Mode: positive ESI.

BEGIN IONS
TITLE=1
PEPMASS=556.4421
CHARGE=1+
87.0440 43 C4H7O2+
89.0596 999 C4H9O2+
131.0703 16
133.0859 615
177.1122 131
195.1225 12
221.1385 29
239.1490 20
283.1755 40 C12H27O7+
327.2013 41 C14H31O8+
371.2276 378 C16H35O9+ (loss of C12H27N)
556.4418 10 precursor
END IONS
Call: Likely Octaethylene glycol monododecyl ether, CCCCCCCCCCCCOCCOCCOCCOCCOCCOCCOCCOCCO or a close isomer (C28H58O9, [M+NH4]+). Likely class: Organooxygen compounds. Estimated probability 0.75. RT = 13.7 min.
Candidates for C28H58O9 [M+NH4]+, with the chance of each: Octaethylene glycol monododecyl ether, CCCCCCCCCCCCOCCOCCOCCOCCOCCOCCOCCOCCO (0.75); not listed (0.25)

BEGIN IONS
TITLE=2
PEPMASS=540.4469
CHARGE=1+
87.0440 34
89.0596 999
131.0703 13
133.0859 653
151.0965 11
177.1122 115
195.1228 18
221.1386 27
239.1491 47 C10H23O6+
283.1758 44
327.2015 519 C14H31O8+
540.4450 11 precursor
END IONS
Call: Tentatively CCCCCCCCCCCCCCOCCOCCOCCOCCOCCOCCOCCO or a related isomer (C28H58O8, [M+NH4]+). Likely class: Organooxygen compounds. Estimated probability 0.61. RT = 13.7 min.
Candidates for C28H58O8 [M+NH4]+, with the chance of each: CCCCCCCCCCCCCCOCCOCCOCCOCCOCCOCCOCCO (0.61); not listed (0.39)

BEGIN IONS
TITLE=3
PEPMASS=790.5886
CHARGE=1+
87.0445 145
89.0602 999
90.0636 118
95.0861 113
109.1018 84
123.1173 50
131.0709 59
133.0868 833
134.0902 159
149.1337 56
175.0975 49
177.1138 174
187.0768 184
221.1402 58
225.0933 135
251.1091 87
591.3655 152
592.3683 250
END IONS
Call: Ion formula probably C39H84NO14+. A better scan would help confirm this. RT = 13.7 min

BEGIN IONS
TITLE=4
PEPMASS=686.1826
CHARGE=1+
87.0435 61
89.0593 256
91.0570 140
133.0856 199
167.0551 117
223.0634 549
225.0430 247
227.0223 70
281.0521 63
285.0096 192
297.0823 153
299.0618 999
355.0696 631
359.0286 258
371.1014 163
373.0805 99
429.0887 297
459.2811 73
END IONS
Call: Likely siloxane background ion. Estimated probability 0.95. RT = 13.7 min

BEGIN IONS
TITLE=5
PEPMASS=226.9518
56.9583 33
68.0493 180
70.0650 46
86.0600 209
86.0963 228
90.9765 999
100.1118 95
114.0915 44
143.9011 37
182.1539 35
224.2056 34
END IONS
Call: Probably not a sample metabolite as such: salt cluster ion, C3H3O6Na4+. Estimated probability 0.97. RT = 13.8 min

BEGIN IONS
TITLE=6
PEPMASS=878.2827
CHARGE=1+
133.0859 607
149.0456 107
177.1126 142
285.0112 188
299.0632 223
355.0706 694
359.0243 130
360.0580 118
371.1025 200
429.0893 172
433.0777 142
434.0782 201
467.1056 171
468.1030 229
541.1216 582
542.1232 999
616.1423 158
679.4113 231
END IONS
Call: By mass alone: 149.0456 C6H5N4O+. RT = 13.8 min

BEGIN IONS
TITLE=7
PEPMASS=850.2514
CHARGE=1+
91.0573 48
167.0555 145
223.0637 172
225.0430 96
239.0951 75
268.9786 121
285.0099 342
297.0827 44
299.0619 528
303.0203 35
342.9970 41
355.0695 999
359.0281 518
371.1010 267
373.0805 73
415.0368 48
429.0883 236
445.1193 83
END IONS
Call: Likely siloxane background ion. Estimated probability 0.95. RT = 13.8 min

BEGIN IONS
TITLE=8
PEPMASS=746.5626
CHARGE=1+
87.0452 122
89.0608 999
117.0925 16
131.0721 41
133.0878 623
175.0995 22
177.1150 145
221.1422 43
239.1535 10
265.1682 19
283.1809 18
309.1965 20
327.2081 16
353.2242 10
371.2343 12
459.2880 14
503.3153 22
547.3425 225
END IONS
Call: Ion formula probably C37H80NO13+. RT = 13.8 min

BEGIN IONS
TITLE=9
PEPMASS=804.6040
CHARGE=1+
87.0439 155 C4H7O2+
89.0596 999 C4H9O2+
117.0911 33
131.0703 55 C6H11O3+
133.0859 923
175.0968 44 C8H15O4+
177.1124 215
221.1390 63
239.1483 26
265.1648 35
283.1759 40
309.1915 34
353.2176 28
452.5365 22
482.8360 20
503.3073 21
547.3317 23
591.3608 346
END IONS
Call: Ion formula probably C40H86NO14+. Likely class: Organooxygen compounds. Estimated probability 0.50. RT = 13.9 min.
Candidates for C40H82O14 [M+NH4]+, with the chance of each: CCCCCCCCCCCCCCOCCOCCOCCOCCOCCOCCOCCOCCOCCOCCOCCOCCOCCO (0.42); not listed (0.58)

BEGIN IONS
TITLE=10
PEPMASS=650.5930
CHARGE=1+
85.1008 11
87.0435 24
89.0593 999
117.0908 16
133.0855 618
151.0964 19
177.1119 132
195.1225 71 C8H19O5+
221.1379 13
239.1489 84 C10H23O6+
283.1752 997 C12H27O7+
451.3606 10
650.5908 85 precursor
END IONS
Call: Ion formula probably C37H80NO7+. Estimated probability 0.57. RT = 13.9 min.
Candidates for C37H76O7 [M+NH4]+, with the chance of each: CCCCCCCCCCCCCCCCCCCCCCCCCOCCOCCOCCOCCOCCOCCO (in silico) (0.21); not listed (0.79)

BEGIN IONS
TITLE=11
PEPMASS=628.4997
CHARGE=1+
87.0439 65 C4H7O2+
89.0595 999 C4H9O2+
117.0908 15
131.0701 19
133.0857 619
175.0962 12
177.1120 128
221.1382 36
239.1491 14
265.1647 10
283.1752 23
309.1908 12
327.2010 31
371.2276 30
415.2534 337 C18H39O10+
628.4985 19 precursor
END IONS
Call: Tentatively CCCCCCCCCCCCCCOCCOCCOCCOCCOCCOCCOCCOCCOCCO or a related isomer (C32H66O10, [M+NH4]+). Likely class: Organooxygen compounds. Estimated probability 0.66. RT = 13.9 min.
Candidates for C32H66O10 [M+NH4]+, with the chance of each: CCCCCCCCCCCCCCOCCOCCOCCOCCOCCOCCOCCOCCOCCO (0.66); not listed (0.34)

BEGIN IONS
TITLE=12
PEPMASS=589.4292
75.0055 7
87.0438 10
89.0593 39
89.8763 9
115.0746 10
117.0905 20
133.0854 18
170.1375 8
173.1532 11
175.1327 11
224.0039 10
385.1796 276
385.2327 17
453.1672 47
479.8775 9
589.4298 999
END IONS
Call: Composition C30H62NaO9+; not identified further. This ion alone may not settle the call. RT = 13.9 min

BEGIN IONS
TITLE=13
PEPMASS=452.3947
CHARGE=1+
71.0853 15
87.0437 26
89.0593 999
103.0386 24
107.0701 11
133.0856 618
151.0964 59 C6H15O4+
177.1119 80
195.1227 63 C8H19O5+
197.1899 41 C13H25O+
207.1213 14
239.1490 756 C10H23O6+
385.1788 12
END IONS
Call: Likely CCCCCCCCCCCCCCOCCOCCOCCOCCOCCO or a close isomer (C24H50O6, [M+NH4]+). Likely class: Organooxygen compounds. Estimated probability 0.75. RT = 13.9 min.
Candidates for C24H50O6 [M+NH4]+, with the chance of each: CCCCCCCCCCCCCCOCCOCCOCCOCCOCCO (0.75); not listed (0.25)

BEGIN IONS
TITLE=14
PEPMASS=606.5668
85.1009 11
87.0435 19
89.0593 704
117.0909 14
133.0856 490
151.0963 58 C6H15O4+
177.1119 61
195.1224 82 C8H19O5+
239.1490 999 C10H23O6+
292.8044 10
END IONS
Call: Ion formula probably C35H76NO6+. Estimated probability 0.67. RT = 13.9 min.
Candidates for C35H72O6 [M+NH4]+, with the chance of each: CCCCCCCCCCCCCCCCCCCCCCCCCOCCOCCOCCOCCOCCO (in silico) (0.17); not listed (0.83)

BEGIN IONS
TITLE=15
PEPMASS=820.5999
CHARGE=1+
89.0594 999 C4H9O2+
114.0982 24
131.0702 62 C6H11O3+
133.0858 849
175.0966 42 C8H15O4+
177.1123 235
203.0735 36
203.8528 42
221.1375 81 C10H21O5+
294.0211 36
309.1922 43
334.9112 36
487.5795 50
563.6282 44
635.3876 260
752.5146 60
769.3502 60
820.5956 120 precursor
END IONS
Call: Ion formula probably C40H86NO15+. This spectrum alone may not be enough to confirm it. Estimated probability 0.54. RT = 14.0 min.
Candidates for C40H82O15 [M+NH4]+, with the chance of each: CCCCCCCCCCCCOCCOCCOCCOCCOCCOCCOCCOCCOCCOCCOCCOCCOCCOCCO (0.25); not listed (0.75)

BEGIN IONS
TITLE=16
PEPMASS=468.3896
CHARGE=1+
87.0440 20
89.0596 999
133.0858 543
151.0960 13
177.1120 117
195.1225 43 C8H19O5+
221.1380 14
239.1486 53 C10H23O6+
283.1748 554 C12H27O7+ (loss of C12H27N)
END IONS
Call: C24H54NO7+; most likely C24H50O7 as [M+NH4]+. No structure assigned. Likely class: Organooxygen compounds. Estimated probability 0.84. RT = 14.0 min.
Candidates for C24H50O7 [M+NH4]+, with the chance of each: Hexaethylene glycol monododecyl ether, CCCCCCCCCCCCOCCOCCOCCOCCOCCOCCO (0.38); CCCCCCCCCCC(C)OCCOCCOCCOCCOCCOCCO (in silico) (0.05); not listed (0.57)

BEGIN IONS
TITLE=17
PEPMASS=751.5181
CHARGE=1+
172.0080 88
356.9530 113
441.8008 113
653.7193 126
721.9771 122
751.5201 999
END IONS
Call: Ion formula probably C37H76NaO13+. This ion alone may not settle the call. RT = 14.0 min

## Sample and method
MS platform: Orbitrap ID-X
Study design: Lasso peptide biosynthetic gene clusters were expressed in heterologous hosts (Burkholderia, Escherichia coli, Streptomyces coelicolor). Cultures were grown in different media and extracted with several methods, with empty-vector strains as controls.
Run type: blank
Method: Orbitrap ID-X LC-MS/MS
Title: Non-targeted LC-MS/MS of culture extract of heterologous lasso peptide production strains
Tags: Lasso Peptides, Heterologous Production, Natural Products
Accession: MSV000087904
